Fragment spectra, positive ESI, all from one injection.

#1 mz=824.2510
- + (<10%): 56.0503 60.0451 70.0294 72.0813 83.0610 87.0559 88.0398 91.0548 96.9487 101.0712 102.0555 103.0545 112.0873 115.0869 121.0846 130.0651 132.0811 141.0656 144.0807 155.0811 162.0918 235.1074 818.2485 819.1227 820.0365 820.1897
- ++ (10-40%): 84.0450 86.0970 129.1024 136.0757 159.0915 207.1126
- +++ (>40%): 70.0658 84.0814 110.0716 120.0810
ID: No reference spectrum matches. Formula: undetermined. Small ions: 120.0810 C8H10N+, 84.0814 C5H10N+, 70.0658 C4H8N+. It comes off at 6.2 min.

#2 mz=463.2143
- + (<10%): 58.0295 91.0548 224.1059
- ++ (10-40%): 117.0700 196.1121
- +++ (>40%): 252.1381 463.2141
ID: Main product ions: 196.1121 C14H14N+, 117.0700 C9H9+. Ion formula C28H32ClN2O2+; adduct and structure open. It comes off at 6.3 min.

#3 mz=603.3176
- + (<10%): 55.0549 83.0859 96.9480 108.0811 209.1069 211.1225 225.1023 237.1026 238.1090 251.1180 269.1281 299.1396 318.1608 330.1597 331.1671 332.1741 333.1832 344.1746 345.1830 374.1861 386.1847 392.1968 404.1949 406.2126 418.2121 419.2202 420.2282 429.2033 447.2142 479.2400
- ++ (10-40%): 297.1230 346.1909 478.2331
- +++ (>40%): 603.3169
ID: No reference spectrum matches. Formula: undetermined. Small ions: 108.0811 C7H10N+, 83.0859 C6H11+, 55.0549 C4H7+. It comes off at 6.5 min.

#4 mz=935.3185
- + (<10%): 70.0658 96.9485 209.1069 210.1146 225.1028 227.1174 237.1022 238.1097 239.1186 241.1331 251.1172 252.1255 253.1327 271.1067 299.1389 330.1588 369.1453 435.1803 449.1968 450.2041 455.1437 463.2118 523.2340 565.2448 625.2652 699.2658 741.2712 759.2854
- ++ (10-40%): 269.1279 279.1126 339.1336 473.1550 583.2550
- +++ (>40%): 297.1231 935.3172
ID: Peaks explained: 583.2550 C32H39O10+, 473.1550 C35H21O2+, 237.1022 C15H13N2O+. Likely formula C45H50N4O18 ([M+H]+, ion C45H51N4O18+). It comes off at 6.5 min.

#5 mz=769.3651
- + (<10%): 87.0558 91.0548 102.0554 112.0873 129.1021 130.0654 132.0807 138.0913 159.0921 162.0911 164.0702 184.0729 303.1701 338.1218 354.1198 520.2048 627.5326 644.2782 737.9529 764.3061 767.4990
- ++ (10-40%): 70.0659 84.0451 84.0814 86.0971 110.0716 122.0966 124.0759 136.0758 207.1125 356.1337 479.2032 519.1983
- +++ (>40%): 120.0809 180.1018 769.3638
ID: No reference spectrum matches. Formula: undetermined. Small ions: 124.0759 C7H10NO+, 120.0809 C8H10N+, 70.0659 C4H8N+. It comes off at 6.5 min.

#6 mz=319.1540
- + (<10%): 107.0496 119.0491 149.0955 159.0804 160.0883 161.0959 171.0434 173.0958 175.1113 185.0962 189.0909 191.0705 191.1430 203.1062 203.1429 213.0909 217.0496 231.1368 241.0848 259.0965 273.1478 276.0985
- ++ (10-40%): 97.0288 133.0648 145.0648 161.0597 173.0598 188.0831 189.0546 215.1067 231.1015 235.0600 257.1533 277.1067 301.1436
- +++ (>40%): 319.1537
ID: Fragment formulas: 161.0597 C10H9O2+, 133.0648 C9H9O+, 97.0288 C5H5O2+. Likely formula C18H22O5 ([M+H]+, ion C18H23O5+). It comes off at 6.6 min.

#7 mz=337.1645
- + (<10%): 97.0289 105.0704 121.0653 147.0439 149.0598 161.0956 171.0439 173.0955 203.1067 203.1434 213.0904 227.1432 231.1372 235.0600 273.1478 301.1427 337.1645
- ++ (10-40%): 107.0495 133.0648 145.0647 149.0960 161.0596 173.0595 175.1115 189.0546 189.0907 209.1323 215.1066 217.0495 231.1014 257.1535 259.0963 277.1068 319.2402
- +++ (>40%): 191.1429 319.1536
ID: Assigned ions: 215.1066 C14H15O2+, 191.1429 C13H19O+, 173.0595 C11H9O2+, 161.0596 C10H9O2+, 149.0960 C10H13O+, 133.0648 C9H9O+. Likely formula C18H24O6 ([M+H]+, ion C18H25O6+). It comes off at 6.6 min.

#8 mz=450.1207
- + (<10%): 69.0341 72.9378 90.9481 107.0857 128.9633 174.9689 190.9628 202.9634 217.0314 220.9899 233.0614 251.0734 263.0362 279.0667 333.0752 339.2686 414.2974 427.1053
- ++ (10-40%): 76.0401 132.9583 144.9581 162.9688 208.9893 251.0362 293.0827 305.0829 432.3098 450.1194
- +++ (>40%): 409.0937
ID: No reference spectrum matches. Formula: undetermined. Small ions: 76.0401 C2H6NO2+, 69.0341 C4H5O+. It comes off at 6.6 min.

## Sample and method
Organism: Homo sapiens
Study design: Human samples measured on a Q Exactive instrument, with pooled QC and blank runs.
Sample: method: Q Exactive
Project: data grenoble-08-06-2020-blabla
